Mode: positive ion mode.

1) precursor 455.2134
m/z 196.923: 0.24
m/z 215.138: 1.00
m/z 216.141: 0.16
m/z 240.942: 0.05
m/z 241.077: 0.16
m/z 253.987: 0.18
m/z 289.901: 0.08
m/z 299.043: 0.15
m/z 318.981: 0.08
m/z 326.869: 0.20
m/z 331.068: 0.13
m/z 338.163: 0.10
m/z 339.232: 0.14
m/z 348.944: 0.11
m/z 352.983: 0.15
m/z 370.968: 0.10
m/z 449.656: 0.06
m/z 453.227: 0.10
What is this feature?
Ion formula C20H31N4O8+; adduct and structure open. This scan alone may not settle the call. Some main peaks are unassigned, so the spectrum may be mixed. Elutes at 140 s.

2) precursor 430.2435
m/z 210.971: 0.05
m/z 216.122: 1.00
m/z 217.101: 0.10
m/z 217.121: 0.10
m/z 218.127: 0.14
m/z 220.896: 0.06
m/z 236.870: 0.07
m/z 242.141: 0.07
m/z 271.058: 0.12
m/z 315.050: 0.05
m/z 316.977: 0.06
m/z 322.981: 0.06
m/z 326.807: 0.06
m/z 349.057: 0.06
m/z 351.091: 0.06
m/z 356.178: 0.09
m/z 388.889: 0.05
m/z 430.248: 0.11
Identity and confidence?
Tentative composition C21H36NO8+. This scan alone may not settle the call. Estimated probability 0.79. Elutes at 199 s.
Peaks:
430.248: precursor
217.101: C17H13+
216.122: C10H18NO4+

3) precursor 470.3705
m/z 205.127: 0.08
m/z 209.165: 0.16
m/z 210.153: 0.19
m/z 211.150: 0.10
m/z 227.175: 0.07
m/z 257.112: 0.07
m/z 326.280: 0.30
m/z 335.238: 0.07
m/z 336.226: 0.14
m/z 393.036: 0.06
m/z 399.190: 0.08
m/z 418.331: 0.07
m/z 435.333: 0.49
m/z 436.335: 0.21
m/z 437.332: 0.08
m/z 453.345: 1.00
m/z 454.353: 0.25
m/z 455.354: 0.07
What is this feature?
Ion C24H48N5O4+, likely [M+NH4]+ of C24H44N4O4; structure open. Likely class: Lactams. Estimated probability 0.87. Elutes at 200 s.
Chance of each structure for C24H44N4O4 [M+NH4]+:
O=C1CCCCC(=O)NCCCCCCNC(=O)CCCCC(=O)NCCCCCCN1 45%
O=C1CCCCCNC(=O)CCCCCNC(=O)CCCCCNC(=O)CCCCCN1 5%
none of these 50%
Peaks:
454.353: C24H46N4O4+•
453.345: C24H45N4O4+ loss of NH3
435.333: C24H43N4O3+ loss of H2O + NH3
326.280: C18H36N3O2+
227.175: C12H23N2O2+
209.165: C12H21N2O+

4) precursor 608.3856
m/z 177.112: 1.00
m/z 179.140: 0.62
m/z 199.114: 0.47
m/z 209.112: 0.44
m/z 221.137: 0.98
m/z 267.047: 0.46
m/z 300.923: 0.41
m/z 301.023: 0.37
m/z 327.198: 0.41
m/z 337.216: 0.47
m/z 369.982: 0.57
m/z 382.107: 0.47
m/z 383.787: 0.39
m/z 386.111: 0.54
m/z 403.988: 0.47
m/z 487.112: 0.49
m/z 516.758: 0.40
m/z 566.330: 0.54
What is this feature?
Tentative composition C26H58NO14+. This scan alone may not settle the call. Some main peaks are unassigned, so the spectrum may be mixed. Elutes at 203 s.

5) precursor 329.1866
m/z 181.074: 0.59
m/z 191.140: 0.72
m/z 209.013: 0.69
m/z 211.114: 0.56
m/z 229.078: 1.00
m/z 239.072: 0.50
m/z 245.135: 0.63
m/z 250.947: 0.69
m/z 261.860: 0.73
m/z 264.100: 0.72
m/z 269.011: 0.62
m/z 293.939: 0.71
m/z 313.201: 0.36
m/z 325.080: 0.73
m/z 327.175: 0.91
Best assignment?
Tentative composition C19H25N2O3+. This scan alone may not settle the call. Some main peaks are unassigned, so the spectrum may be mixed. Elutes at 207 s.

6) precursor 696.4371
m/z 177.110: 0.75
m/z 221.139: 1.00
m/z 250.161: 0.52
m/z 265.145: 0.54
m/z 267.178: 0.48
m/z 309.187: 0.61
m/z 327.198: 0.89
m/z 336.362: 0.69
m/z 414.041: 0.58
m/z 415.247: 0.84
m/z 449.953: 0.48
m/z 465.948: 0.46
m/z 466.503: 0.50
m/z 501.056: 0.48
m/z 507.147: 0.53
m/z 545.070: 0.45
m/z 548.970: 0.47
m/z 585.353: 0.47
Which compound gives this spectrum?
Tentative composition C30H66NO16+. This scan alone may not settle the call. Some main peaks are unassigned, so the spectrum may be mixed. Elutes at 211 s.

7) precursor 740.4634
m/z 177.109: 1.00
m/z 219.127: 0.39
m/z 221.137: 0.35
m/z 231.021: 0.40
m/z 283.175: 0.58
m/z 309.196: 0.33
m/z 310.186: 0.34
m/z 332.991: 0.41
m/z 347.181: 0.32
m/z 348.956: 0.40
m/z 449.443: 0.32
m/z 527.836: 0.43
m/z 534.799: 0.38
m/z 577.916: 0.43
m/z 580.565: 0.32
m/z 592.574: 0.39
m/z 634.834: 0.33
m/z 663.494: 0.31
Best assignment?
Tentative composition C32H70NO17+. This scan alone may not settle the call. Some main peaks are unassigned, so the spectrum may be mixed. Elutes at 215 s.

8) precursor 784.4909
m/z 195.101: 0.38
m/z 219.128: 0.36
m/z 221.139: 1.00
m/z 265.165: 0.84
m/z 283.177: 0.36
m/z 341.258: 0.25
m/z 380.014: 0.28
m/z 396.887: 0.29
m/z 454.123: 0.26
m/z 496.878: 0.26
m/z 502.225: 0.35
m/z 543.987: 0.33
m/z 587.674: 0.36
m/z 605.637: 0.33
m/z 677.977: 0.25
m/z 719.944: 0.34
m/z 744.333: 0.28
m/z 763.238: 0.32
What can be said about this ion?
Tentative composition C34H74NO18+. Elutes at 219 s.

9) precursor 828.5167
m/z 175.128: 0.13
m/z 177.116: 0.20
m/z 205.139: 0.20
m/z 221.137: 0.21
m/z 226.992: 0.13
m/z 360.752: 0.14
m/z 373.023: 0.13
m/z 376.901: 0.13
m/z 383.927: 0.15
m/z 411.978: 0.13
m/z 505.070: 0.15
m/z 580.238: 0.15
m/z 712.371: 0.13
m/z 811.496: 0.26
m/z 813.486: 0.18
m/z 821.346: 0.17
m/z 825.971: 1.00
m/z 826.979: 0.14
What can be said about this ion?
Tentative composition C36H78NO19+. This scan alone may not settle the call. Some main peaks are unassigned, so the spectrum may be mixed. Elutes at 222 s.

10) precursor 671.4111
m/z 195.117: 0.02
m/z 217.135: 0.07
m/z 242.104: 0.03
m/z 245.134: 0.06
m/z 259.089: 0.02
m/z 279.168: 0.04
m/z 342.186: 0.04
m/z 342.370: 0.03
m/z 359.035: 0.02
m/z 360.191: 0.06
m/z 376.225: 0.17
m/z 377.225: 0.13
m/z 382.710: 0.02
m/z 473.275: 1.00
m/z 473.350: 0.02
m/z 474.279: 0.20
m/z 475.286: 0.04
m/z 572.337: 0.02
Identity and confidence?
[M+H]+ of C35H54N6O7; a weak lead is CC(C)CC(NC(=O)C(Cc1ccccc1)NC(=O)C1CCCN1C(=O)C1CCCN1C(=O)C(NC(=O)C(N)C(C)C)C(C)C)C(=O)O or something close to it. Likely class: Polypeptides. Estimated probability 0.55. Elutes at 242 s.
Chance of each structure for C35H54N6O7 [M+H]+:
CC(C)CC(NC(=O)C(Cc1ccccc1)NC(=O)C1CCCN1C(=O)C1CCCN1C(=O)C(NC(=O)C(N)C(C)C)C(C)C)C(=O)O 55%
CCC(C)C(NC(=O)C(Cc1ccccc1)NC(=O)C1CCCN1C(=O)C1CCCN1C(=O)C(NC(=O)C(N)C(C)C)C(C)C)C(=O)O (in silico) 5%
none of these 40%
Peaks:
473.275: C25H37N4O5+
360.191: C19H26N3O4+
342.186: C24H24NO+

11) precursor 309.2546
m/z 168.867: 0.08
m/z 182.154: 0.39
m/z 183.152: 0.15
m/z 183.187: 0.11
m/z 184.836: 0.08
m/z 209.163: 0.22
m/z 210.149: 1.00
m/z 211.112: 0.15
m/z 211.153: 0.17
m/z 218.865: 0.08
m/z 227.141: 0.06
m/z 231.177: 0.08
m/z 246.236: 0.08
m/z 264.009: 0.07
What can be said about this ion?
Ion C18H33N2O2+, likely [M+H]+ of C18H32N2O2; structure open. This scan alone may not settle the call. Estimated probability 0.75. Elutes at 291 s.
Peaks:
210.149: C12H20NO2+ loss of C6H13N
182.154: C11H20NO+

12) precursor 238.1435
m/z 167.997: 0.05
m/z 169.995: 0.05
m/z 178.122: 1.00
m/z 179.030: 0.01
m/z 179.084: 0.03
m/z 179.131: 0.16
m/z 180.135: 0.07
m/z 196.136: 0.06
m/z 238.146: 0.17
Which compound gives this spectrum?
Tentative composition C13H20NO3+. Estimated probability 0.57. Elutes at 295 s.
Peaks:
179.131: C11H17NO+•
178.122: C11H16NO+ loss of C2H4O2

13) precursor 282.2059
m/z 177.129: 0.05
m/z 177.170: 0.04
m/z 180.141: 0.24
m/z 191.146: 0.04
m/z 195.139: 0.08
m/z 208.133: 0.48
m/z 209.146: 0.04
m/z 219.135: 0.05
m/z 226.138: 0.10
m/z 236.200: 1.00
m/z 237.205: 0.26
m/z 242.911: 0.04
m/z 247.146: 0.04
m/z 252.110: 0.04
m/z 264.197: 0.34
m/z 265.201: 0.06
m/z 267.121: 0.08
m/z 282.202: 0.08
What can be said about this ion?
Ion formula C16H28NO3+; adduct and structure open. This scan alone may not settle the call. Estimated probability 0.93. Elutes at 302 s.
Peaks:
236.200: C15H26NO+ loss of CH2O2
208.133: C12H18NO2+ loss of C4H10O
195.139: C12H19O2+ loss of C4H9NO

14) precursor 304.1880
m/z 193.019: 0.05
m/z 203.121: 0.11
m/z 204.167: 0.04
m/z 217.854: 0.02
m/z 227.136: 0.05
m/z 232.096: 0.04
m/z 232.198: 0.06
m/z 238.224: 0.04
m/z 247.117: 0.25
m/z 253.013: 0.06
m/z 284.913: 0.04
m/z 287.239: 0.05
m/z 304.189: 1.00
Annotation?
Ion formula C16H27NNaO3+; adduct and structure open. Another ion of the same compound would help confirm this. Elutes at 303 s.

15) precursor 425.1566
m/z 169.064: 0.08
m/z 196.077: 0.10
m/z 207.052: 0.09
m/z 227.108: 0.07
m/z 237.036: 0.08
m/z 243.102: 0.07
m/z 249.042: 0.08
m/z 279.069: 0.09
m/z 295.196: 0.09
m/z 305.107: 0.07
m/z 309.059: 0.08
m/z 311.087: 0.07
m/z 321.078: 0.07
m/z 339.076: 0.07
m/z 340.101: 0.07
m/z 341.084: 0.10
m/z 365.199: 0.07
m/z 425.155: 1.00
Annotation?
Tentative composition C22H26NaO7+. This scan alone may not settle the call. Elutes at 304 s.

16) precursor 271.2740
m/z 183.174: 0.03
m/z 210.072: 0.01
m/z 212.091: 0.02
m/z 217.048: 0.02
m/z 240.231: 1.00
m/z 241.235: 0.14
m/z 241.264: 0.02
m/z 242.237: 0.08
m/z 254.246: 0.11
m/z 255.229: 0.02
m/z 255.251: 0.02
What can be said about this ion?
Ion C16H35N2O+, likely [M+H]+ of C16H34N2O; structure open. This scan alone may not settle the call. Estimated probability 0.93. Elutes at 315 s.
Chance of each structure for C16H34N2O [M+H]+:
N-[3-(methylamino)propyl]dodecanamide, CCCCCCCCCCCC(=O)NCCCNC 27%
N-(3-aminopropyl)-N-methyldodecanamide, CCCCCCCCCCCC(=O)N(C)CCCN 6%
none of these 67%
Peaks:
240.231: C15H30NO+ loss of CH5N

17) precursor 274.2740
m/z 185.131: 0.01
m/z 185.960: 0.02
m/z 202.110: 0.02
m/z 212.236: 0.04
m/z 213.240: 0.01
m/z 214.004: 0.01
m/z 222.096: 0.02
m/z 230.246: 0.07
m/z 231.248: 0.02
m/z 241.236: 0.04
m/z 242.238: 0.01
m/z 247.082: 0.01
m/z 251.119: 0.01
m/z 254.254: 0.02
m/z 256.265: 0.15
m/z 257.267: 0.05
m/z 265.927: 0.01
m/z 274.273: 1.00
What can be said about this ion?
Ion formula C16H36NO2+; adduct and structure open. This scan alone may not settle the call. Elutes at 317 s.

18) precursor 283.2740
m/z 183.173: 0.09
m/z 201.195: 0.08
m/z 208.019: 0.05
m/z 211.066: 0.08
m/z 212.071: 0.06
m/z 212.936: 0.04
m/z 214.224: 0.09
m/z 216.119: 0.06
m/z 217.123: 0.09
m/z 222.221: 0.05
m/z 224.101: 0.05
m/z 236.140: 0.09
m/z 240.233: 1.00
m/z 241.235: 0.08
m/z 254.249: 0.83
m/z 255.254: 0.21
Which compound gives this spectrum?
Tentative composition C17H35N2O+. This scan alone may not settle the call. Elutes at 324 s.

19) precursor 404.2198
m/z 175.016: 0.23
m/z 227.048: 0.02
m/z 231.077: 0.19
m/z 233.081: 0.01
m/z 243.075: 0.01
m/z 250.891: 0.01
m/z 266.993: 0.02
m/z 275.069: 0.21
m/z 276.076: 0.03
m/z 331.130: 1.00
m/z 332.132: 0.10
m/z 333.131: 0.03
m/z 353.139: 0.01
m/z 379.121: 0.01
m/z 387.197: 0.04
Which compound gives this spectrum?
Likely metal adduct ion. Estimated probability 0.57. Elutes at 344 s.

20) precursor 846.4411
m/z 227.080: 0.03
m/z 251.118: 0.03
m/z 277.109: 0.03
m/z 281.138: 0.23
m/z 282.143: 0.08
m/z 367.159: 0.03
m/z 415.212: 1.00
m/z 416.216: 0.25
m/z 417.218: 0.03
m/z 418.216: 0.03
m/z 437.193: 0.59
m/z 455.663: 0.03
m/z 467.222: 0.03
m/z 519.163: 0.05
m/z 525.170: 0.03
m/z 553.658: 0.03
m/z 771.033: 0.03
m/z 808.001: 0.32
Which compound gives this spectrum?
Tentative composition C48H64NO12+. Another ion of the same compound would help confirm this. Estimated probability 0.77. Elutes at 350 s.
Peaks:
519.163: C29H27O9+
437.193: C26H29O6+
415.212: C24H31O6+
281.138: C15H21O5+

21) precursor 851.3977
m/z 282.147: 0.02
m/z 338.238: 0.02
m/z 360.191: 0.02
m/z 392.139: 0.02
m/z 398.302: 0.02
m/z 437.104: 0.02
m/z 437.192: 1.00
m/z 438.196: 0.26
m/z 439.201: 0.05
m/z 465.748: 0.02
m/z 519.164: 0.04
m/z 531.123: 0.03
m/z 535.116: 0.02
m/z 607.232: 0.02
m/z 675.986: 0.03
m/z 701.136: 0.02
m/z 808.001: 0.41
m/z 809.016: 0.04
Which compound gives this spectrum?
Tentative composition C48H60NaO12+. Estimated probability 0.79. Elutes at 351 s.

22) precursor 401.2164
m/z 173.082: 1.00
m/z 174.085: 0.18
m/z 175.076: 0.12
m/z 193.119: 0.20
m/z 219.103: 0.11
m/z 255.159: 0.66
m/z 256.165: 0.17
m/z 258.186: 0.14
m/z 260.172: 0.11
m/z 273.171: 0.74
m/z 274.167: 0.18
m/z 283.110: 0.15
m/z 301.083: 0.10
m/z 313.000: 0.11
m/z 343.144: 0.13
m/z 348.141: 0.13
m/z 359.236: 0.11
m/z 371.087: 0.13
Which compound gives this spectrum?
Tentative composition C20H33O8+. Another ion of the same compound would help confirm this. Elutes at 352 s.

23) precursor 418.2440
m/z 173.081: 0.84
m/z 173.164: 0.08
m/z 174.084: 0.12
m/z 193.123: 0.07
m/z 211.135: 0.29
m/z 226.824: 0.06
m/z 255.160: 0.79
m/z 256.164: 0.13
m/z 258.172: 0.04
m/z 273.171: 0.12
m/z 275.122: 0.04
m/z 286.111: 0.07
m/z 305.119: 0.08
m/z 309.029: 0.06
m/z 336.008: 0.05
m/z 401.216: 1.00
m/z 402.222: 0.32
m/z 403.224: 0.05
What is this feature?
Tentative composition C20H36NO8+. This scan alone may not settle the call. Estimated probability 0.73. Elutes at 352 s.
Peaks:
401.216: C20H33O8+ loss of NH3
273.171: C17H23NO2+•
211.135: C15H17N+•
193.123: C12H17O2+
173.081: C8H13O4+

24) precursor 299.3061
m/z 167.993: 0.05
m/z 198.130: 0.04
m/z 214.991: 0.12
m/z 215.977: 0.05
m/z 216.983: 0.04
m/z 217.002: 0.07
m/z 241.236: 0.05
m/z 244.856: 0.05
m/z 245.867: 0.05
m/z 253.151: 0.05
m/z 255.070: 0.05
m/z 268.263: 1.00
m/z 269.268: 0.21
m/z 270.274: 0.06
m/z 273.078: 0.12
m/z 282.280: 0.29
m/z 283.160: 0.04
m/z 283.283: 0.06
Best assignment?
Ion C18H39N2O+, likely [M+H]+ of C18H38N2O; structure open. This scan alone may not settle the call. Estimated probability 0.74. Elutes at 356 s.
Peaks:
282.280: C18H36NO+ loss of NH3
268.263: C17H34NO+ loss of CH5N

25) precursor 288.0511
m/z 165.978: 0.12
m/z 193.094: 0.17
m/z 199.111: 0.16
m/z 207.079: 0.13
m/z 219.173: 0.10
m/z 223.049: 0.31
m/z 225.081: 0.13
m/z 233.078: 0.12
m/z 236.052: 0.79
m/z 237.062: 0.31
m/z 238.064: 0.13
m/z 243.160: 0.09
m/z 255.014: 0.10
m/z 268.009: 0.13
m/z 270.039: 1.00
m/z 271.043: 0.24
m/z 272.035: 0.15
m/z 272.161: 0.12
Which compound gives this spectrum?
Ion formula C15H14NOS2+; adduct and structure open. This scan alone may not settle the call. Elutes at 357 s.

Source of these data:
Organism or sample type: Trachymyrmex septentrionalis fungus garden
Instrument: maXis
Extract: dichloromethane/methanol
Method: C18 reversed phase, ESI, maXis Q-TOF
Material: fungus garden
Study: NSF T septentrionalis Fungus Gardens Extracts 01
